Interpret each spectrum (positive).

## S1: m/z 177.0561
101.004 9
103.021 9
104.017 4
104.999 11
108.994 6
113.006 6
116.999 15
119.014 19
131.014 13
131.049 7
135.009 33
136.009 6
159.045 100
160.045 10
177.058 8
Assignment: Probably not a sample metabolite as such: aluminium adduct ion, AlC5H12NO4+. (p = 0.73). tR 18.3 min. CE 11.7.

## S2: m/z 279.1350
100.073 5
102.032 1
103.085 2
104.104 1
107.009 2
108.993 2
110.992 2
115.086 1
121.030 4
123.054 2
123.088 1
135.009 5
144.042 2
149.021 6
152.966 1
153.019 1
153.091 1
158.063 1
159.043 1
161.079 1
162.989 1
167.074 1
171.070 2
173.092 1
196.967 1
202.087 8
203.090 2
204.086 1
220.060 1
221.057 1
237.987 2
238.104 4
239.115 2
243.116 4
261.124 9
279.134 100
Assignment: Precursor loses H2O to 261.124, C3H9N to 220.060. Fragments with one fitting formula: 115.086 C5H11N2O+, 103.085 C4H11N2O+. No formula scored well. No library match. tR 18.3 min. CE 20.

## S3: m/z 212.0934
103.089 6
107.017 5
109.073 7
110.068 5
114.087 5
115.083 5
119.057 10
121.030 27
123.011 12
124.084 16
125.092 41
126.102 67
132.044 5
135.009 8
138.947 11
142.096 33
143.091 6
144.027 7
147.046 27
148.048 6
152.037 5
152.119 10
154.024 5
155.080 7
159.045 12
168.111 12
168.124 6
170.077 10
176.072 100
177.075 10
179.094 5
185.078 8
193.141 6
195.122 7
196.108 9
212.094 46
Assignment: Precursor loses 2 H2O to 176.072, C3H9NO2 to 121.030. No formula scored well. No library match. tR 18.3 min. CE 14.5.

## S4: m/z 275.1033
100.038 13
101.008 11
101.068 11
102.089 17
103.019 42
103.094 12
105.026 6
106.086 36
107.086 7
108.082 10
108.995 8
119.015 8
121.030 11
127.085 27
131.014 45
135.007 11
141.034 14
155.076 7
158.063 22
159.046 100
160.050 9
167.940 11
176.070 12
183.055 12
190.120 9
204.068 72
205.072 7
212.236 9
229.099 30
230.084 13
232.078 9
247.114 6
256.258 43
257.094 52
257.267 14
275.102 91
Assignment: Fragments with one fitting formula: 127.085 C6H11N2O+, 100.038 C4H6NO2+. No formula scored well. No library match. tR 18.3 min. CE 20.

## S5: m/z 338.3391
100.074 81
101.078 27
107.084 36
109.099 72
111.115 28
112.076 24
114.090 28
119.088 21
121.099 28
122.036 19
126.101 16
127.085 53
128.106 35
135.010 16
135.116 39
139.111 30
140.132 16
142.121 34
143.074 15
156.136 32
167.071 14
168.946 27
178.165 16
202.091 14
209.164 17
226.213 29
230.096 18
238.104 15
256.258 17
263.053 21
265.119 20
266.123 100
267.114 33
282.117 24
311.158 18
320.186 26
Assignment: Best ion formula, uncertain: C22H44NO+. A better scan would help confirm this. tR 18.3 min. CE 24.6.

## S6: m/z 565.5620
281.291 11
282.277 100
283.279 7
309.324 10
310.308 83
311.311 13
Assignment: [M+H]+ of C36H72N2O2; probably N-[2-(hexadecanoylamino)ethyl]octadecanamide, CCCCCCCCCCCCCCCCCC(=O)NCCNC(=O)CCCCCCCCCCCCCCC or a near isomer. (p = 0.71). tR 18.3 min. CE 43.
Possible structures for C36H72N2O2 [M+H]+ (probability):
N-[2-(hexadecanoylamino)ethyl]octadecanamide, CCCCCCCCCCCCCCCCCC(=O)NCCNC(=O)CCCCCCCCCCCCCCC: 71%
other: 29%
Assigned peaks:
281.291: C18H37N2+
282.277: C18H36NO+
309.324: C20H41N2+
310.308: C20H40NO+

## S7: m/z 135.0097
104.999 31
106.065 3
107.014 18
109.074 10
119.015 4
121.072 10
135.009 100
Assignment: Precursor loses CO to 107.014, CH2O to 104.999. No formula scored well. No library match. tR 18.2 min. CE 8.

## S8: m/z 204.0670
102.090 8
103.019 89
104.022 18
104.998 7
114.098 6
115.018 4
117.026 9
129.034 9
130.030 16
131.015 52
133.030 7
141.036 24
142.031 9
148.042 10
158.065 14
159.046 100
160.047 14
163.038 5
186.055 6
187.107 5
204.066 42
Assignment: Precursor loses CH3NO to 159.046. Fragments with one fitting formula: 102.090 C5H12NO+. No formula scored well. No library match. tR 18.3 min. CE 14.

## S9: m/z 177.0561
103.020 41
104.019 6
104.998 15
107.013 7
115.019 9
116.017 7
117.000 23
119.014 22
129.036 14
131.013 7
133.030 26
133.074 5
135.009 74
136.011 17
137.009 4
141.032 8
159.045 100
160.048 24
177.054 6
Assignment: Probably not a sample metabolite as such: aluminium adduct ion, AlC5H12NO4+. (p = 0.73). tR 18.5 min. CE 11.7.

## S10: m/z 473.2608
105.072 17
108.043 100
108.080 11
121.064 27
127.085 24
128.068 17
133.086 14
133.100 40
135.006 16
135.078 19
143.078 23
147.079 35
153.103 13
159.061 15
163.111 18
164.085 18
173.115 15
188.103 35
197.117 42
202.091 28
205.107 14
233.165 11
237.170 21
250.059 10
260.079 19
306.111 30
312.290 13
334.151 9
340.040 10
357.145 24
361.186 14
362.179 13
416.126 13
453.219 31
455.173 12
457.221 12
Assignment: Fragments with one fitting formula: 133.100 C10H13+, 127.085 C6H11N2O+, 108.080 C7H10N+, 108.043 C6H6NO+. No formula scored well. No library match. tR 18.3 min. CE 35.4.

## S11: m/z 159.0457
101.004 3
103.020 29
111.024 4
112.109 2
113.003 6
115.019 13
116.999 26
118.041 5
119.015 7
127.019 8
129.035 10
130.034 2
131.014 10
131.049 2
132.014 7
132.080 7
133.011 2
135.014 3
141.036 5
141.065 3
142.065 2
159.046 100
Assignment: Precursor loses C2H4 to 131.014, CH2O to 129.035, CH4O to 127.019, C3H6 to 116.999. No formula scored well. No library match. tR 18.4 min. CE 10.

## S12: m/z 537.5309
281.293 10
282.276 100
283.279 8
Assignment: Tentatively N-[2-(hexadecanoylamino)ethyl]hexadecanamide, CCCCCCCCCCCCCCCC(=O)NCCNC(=O)CCCCCCCCCCCCCCC or a related isomer (C34H68N2O2, [M+H]+). Class: Fatty Acyls. (p = 0.67). tR 18.3 min. CE 41.
Possible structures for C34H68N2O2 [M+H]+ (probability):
N-[2-(hexadecanoylamino)ethyl]hexadecanamide, CCCCCCCCCCCCCCCC(=O)NCCNC(=O)CCCCCCCCCCCCCCC: 67%
other: 33%
Assigned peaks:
281.293: C18H37N2+
282.276: C18H36NO+

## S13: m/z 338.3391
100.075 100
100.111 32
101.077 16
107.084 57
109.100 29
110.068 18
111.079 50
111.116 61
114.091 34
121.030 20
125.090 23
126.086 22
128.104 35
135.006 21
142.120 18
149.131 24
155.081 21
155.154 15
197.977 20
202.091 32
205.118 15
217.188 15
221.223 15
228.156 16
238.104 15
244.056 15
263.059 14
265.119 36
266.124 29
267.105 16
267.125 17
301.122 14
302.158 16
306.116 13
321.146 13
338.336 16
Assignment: Best ion formula, uncertain: C22H44NO+. tR 18.2 min. CE 24.6.

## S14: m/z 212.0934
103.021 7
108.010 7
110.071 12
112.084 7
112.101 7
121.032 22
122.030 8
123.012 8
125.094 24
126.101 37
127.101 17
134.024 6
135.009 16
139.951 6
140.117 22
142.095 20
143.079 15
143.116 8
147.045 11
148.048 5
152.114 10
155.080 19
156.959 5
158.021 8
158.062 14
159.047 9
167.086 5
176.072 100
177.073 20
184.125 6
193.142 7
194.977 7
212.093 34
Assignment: Precursor loses 2 H2O to 176.072, 3 H2O to 158.062. Fragments with one fitting formula: 126.101 C6H12N3+. No formula scored well. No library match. tR 18.4 min. CE 14.5.

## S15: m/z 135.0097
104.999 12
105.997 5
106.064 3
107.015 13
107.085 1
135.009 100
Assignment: Precursor loses CO to 107.015, CH2O to 104.999. No formula scored well. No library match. tR 18.4 min. CE 8.

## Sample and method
Species: Homo sapiens
Mass spectrometer: Agilent 6550 QTOF
Material: follicular fluid
Method: HILIC positive mode
Sample metadata: sample source: Follicular fluid; fertility status: Control
Title: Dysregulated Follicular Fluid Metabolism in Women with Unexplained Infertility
